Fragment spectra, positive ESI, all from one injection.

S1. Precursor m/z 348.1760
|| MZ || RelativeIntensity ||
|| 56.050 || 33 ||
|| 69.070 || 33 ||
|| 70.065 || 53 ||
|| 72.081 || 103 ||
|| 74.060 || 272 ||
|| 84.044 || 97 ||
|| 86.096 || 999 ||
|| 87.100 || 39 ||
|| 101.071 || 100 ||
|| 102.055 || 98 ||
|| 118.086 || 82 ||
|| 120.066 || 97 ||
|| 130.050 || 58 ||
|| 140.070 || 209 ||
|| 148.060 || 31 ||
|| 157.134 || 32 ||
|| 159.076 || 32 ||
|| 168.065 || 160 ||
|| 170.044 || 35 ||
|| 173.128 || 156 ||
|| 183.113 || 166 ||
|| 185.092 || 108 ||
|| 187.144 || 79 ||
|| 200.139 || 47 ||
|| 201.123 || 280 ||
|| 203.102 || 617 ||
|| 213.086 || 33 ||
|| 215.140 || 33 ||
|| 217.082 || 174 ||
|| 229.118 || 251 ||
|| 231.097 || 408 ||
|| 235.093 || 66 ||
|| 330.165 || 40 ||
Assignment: Fragment formulas: 231.097 C9H15N2O5+, 203.102 C8H15N2O4+, 201.123 C9H17N2O3+, 86.096 C5H12N+. C14H26N3O7+; most likely C14H25N3O7 as [M+H]+. No structure assigned. Observed at 0.5 min.
Structure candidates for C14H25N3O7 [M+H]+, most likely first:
Thr-Glu-Val, CC(C)C(NC(=O)C(CCC(=O)O)NC(=O)C(N)C(C)O)C(=O)O 16%
Ile-Asp-Thr, CCC(C)C(N)C(=O)NC(CC(=O)O)C(=O)NC(C(=O)O)C(C)O 3%
none of these 81%

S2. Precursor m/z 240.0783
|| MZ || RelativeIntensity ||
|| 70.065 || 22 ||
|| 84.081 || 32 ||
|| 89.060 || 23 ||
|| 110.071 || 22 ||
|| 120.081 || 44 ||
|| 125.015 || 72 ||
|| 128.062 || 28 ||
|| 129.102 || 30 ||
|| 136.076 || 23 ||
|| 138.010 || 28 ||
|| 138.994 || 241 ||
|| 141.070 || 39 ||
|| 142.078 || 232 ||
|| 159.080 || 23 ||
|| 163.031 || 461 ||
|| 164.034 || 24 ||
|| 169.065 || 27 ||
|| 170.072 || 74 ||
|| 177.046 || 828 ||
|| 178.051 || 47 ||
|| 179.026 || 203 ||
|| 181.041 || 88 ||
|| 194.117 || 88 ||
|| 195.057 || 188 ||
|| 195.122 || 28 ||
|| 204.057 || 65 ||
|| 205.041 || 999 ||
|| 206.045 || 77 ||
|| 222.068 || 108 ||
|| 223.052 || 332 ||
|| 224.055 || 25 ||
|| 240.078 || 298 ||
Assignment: Precursor loses NH3 to 223.052, H2O to 222.068, H2O + NH3 to 205.041, CH3NO to 195.057. Main product ions: 223.052 C12H12ClO2+, 205.041 C12H10ClO+, 177.046 C11H10Cl+, 163.031 C10H8Cl+. [M+H]+ of C12H14ClNO2; best candidate, uncertain: Hydroxynorketamine, NC1(c2ccccc2Cl)CCCC(O)C1=O. Observed at 0.5 min.
Structure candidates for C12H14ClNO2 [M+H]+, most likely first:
Hydroxynorketamine, NC1(c2ccccc2Cl)CCCC(O)C1=O 60%
none of these 40%

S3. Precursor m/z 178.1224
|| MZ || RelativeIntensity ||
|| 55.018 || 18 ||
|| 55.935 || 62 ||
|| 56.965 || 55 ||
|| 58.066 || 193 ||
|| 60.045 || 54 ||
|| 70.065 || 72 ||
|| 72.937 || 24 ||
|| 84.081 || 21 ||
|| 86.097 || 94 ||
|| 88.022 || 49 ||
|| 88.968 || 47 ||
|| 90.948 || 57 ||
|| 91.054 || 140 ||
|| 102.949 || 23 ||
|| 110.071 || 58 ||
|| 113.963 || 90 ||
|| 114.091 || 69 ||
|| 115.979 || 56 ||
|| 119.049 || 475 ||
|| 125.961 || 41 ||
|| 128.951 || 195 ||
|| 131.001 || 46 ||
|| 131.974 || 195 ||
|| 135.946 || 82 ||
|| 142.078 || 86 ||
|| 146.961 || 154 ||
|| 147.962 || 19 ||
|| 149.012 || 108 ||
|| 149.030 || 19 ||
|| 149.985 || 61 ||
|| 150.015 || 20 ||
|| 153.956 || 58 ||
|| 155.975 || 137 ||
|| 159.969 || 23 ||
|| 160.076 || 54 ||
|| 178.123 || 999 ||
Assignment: Precursor loses C3H9N to 119.049. Fragment formulas: 119.049 C8H7O+, 91.054 C7H7+, 58.066 C3H8N+. C11H16NO+; most likely C11H15NO as [M+H]+. No structure assigned. Observed at 0.6 min.

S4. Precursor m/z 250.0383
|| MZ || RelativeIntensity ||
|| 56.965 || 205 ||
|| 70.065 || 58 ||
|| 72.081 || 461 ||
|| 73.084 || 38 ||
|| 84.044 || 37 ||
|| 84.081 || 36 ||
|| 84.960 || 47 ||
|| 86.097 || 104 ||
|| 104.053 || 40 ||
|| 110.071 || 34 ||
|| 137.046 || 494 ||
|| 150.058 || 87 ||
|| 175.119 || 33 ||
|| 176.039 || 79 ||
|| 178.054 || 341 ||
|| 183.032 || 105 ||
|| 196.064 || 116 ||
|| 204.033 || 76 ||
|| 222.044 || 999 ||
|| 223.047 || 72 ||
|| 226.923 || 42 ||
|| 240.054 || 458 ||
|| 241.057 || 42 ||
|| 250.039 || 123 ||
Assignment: Reads as calcium adduct ion (CaC10H12NO4+). A better scan would help confirm this. Observed at 0.5 min.

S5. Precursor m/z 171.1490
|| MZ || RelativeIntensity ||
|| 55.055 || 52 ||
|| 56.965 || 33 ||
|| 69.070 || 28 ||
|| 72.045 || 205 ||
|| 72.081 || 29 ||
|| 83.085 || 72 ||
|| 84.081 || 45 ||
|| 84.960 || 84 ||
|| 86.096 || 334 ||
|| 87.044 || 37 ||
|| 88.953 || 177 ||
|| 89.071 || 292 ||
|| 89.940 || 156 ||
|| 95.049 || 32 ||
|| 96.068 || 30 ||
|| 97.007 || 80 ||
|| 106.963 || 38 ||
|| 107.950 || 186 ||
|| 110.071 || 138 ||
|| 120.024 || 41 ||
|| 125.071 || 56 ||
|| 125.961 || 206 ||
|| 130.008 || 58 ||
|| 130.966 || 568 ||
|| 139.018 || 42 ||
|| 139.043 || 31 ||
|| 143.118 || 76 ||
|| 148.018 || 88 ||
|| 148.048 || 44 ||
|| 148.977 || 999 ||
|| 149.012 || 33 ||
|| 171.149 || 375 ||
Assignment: Assigned ions: 143.118 C7H15N2O+, 89.071 C3H9N2O+, 86.096 C5H12N+, 72.045 C3H6NO+. Best ion formula, uncertain: C9H19N2O+. Some main peaks are unassigned, so the spectrum may be mixed. Observed at 0.6 min.

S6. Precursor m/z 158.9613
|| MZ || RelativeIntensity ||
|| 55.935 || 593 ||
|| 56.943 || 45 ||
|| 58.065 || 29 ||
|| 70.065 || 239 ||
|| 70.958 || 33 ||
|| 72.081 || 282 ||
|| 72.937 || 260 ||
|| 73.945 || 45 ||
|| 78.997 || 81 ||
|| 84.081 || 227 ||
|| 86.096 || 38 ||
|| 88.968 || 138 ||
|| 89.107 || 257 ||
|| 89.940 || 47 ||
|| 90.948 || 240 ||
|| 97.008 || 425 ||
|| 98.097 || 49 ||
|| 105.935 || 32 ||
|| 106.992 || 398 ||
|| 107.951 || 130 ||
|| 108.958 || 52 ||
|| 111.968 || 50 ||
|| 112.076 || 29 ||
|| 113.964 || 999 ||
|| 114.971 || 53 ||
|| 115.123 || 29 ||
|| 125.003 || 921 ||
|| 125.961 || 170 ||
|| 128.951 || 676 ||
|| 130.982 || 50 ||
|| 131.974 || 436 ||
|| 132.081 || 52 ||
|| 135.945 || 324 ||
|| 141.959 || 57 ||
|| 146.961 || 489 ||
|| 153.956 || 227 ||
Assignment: Reads as inorganic or metal-containing ion. Observed at 0.5 min.

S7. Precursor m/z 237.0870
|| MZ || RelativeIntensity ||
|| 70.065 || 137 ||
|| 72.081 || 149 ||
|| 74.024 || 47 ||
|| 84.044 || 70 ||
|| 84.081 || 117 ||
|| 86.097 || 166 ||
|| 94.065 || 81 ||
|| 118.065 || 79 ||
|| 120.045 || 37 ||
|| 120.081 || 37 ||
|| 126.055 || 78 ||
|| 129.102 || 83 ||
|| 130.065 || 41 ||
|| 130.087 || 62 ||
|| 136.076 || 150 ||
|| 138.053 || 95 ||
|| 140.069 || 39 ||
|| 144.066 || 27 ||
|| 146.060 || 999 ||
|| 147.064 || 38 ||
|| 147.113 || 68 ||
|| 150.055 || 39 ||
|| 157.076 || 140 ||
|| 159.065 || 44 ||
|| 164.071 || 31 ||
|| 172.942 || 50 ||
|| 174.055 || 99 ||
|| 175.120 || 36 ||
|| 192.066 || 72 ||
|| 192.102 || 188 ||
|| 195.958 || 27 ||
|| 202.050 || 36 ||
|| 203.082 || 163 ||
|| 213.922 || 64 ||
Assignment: Peaks explained: 157.076 C10H9N2+, 146.060 C9H8NO+, 136.076 C8H10NO+. [M+H]+ of C11H12N2O4, probably Formylkynurenine, NC(CC(=O)c1ccccc1NC=O)C(=O)O. Observed at 0.5 min.
Structure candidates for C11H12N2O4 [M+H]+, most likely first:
Formylkynurenine, NC(CC(=O)c1ccccc1NC=O)C(=O)O 80%
4-(2-aminophenyl)-2-formamido-4-oxobutanoic acid, Nc1ccccc1C(=O)CC(NC=O)C(=O)O 14%
none of these 6%

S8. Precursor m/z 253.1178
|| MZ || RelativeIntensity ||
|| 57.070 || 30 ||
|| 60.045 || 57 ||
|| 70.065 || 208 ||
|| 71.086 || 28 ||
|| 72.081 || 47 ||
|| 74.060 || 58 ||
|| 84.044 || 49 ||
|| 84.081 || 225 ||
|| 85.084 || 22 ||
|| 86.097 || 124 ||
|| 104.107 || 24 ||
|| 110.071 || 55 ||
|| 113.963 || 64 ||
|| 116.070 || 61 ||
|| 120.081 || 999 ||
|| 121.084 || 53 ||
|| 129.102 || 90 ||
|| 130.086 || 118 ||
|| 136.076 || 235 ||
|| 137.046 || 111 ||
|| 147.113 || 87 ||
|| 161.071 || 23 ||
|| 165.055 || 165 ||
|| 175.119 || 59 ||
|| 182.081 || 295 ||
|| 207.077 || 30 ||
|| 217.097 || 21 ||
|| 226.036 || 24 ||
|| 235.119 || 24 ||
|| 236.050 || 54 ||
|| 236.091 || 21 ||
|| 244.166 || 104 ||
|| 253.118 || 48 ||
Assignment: Fragment formulas: 182.081 C9H12NO3+, 165.055 C9H9O3+, 136.076 C8H10NO+, 120.081 C8H10N+, 84.081 C5H10N+, 70.065 C4H8N+. Tentatively H-Phe-Ser-OH, NC(Cc1ccccc1)C(=O)NC(CO)C(=O)O or a related isomer (C12H16N2O4, [M+H]+). Observed at 0.5 min.
Structure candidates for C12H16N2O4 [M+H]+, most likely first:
H-Phe-Ser-OH, NC(Cc1ccccc1)C(=O)NC(CO)C(=O)O 40%
CC(N)C(=O)NC(Cc1ccc(O)cc1)C(=O)O 7%
none of these 53%

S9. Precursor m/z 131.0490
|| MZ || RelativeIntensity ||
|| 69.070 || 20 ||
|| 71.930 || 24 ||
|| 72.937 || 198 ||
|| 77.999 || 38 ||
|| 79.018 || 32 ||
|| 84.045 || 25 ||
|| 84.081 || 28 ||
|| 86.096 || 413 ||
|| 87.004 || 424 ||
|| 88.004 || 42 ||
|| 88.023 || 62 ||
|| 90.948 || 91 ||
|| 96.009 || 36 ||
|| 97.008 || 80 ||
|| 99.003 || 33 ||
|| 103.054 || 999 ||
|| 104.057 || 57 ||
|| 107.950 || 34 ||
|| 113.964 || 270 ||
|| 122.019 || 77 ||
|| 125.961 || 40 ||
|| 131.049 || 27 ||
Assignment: Precursor loses CO to 103.054. Fragments with one fitting formula: 103.054 C8H7+. Formula: undetermined. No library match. Observed at 0.5 min.

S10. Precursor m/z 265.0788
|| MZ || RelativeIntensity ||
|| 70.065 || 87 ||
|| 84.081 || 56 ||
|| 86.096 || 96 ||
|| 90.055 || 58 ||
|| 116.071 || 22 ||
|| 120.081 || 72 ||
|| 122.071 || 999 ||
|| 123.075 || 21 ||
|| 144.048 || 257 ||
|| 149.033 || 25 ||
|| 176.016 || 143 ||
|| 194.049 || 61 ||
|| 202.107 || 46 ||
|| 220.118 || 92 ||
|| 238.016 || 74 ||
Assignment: Assigned ions: 86.096 C5H12N+, 70.065 C4H8N+. Composition C10H14N2NaO5+; not identified further. Observed at 0.5 min.

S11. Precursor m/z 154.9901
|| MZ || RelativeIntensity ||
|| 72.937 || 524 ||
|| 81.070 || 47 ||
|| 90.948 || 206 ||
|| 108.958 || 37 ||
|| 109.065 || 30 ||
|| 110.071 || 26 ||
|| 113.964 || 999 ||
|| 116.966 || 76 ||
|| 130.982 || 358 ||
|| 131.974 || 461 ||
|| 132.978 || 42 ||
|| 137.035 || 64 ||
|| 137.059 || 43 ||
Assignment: Reads as inorganic or metal-containing ion. Observed at 0.5 min.

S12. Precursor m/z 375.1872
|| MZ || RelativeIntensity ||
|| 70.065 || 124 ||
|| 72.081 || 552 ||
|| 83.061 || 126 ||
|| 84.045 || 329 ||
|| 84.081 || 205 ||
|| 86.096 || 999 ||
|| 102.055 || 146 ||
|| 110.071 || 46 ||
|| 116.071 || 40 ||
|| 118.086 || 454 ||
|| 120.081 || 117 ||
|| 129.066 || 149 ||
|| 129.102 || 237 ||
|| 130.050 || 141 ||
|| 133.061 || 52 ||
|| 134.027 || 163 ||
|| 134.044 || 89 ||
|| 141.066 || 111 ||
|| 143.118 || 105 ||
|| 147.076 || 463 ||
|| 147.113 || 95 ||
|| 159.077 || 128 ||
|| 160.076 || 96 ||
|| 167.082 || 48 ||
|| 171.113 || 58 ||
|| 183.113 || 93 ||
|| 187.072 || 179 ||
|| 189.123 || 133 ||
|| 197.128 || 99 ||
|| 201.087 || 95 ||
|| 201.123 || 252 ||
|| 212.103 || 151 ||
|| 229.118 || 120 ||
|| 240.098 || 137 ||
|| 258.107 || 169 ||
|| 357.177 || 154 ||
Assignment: Precursor loses H2O to 357.177. Fragment formulas: 147.076 C5H11N2O3+, 86.096 C5H12N+, 72.081 C4H10N+. Tentatively Leu-Asp-Gln, CC(C)CC(N)C(=O)NC(CC(=O)O)C(=O)NC(CCC(N)=O)C(=O)O or a related isomer (C15H26N4O7, [M+H]+). Observed at 0.5 min.
Structure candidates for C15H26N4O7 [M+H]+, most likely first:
Leu-Asp-Gln, CC(C)CC(N)C(=O)NC(CC(=O)O)C(=O)NC(CCC(N)=O)C(=O)O 16%
none of these 84%

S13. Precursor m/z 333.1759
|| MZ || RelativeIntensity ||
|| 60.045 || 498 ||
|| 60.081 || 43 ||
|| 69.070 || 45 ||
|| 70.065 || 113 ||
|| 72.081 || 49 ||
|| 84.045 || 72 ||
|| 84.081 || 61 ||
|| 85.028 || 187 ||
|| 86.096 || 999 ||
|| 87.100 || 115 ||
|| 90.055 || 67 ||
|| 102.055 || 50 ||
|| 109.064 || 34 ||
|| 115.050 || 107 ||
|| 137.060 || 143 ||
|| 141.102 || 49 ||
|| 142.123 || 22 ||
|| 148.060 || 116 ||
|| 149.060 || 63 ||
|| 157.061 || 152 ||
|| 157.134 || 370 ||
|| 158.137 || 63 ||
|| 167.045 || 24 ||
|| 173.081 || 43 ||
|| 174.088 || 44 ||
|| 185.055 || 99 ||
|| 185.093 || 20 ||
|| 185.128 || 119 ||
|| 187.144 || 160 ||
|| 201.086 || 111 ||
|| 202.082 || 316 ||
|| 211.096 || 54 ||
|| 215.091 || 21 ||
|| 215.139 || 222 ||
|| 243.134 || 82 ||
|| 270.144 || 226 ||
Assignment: Assigned ions: 86.096 C5H12N+, 60.045 C2H6NO+. Tentatively Leu-Asn-Ser, CC(C)CC(N)C(=O)NC(CC(N)=O)C(=O)NC(CO)C(=O)O or a related isomer (C13H24N4O6, [M+H]+). Observed at 0.5 min.

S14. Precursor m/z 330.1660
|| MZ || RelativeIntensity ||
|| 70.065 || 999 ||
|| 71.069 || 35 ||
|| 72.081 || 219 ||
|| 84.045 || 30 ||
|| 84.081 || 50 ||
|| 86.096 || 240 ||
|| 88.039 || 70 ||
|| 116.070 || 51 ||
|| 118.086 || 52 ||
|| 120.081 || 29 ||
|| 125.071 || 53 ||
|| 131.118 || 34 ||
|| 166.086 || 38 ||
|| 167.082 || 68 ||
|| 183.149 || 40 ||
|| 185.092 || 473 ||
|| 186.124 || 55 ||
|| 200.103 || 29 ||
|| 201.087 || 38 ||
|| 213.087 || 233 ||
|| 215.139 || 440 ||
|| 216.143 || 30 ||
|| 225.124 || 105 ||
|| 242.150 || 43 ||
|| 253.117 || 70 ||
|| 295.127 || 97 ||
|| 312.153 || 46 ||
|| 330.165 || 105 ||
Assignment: Fragments: 215.139 C10H19N2O3+, 185.092 C8H13N2O3+, 86.096 C5H12N+, 70.065 C4H8N+. Tentatively Asp-Pro-Val, CC(C)C(NC(=O)C1CCCN1C(=O)C(N)CC(=O)O)C(=O)O or a related isomer (C14H23N3O6, [M+H]+). Observed at 0.5 min.
Structure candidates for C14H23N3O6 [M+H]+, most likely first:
Asp-Pro-Val, CC(C)C(NC(=O)C1CCCN1C(=O)C(N)CC(=O)O)C(=O)O 66%
none of these 34%

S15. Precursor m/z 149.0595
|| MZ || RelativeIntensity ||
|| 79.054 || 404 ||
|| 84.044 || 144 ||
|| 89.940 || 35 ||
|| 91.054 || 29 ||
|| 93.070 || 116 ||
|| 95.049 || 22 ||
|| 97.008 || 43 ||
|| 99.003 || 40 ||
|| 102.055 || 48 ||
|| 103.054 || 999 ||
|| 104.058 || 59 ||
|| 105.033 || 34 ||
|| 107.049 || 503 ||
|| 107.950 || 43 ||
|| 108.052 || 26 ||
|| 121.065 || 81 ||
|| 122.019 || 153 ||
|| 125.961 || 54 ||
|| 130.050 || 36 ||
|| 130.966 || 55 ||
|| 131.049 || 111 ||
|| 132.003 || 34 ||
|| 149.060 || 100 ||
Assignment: Precursor loses H2O to 131.049, C2H2O to 107.049, CH2O2 to 103.054. Fragments: 107.049 C7H7O+, 103.054 C8H7+, 79.054 C6H7+. C9H9O2+; most likely C9H8O2 as [M+H]+. No structure assigned. Observed at 0.5 min.

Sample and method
Sample origin: Mus musculus
MS platform: Q Exactive
Preparation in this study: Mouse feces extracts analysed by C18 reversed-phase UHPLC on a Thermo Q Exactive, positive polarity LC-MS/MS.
Medium: high-fat diet
Material: feces
Data set: SEED - Fpr1
Accession: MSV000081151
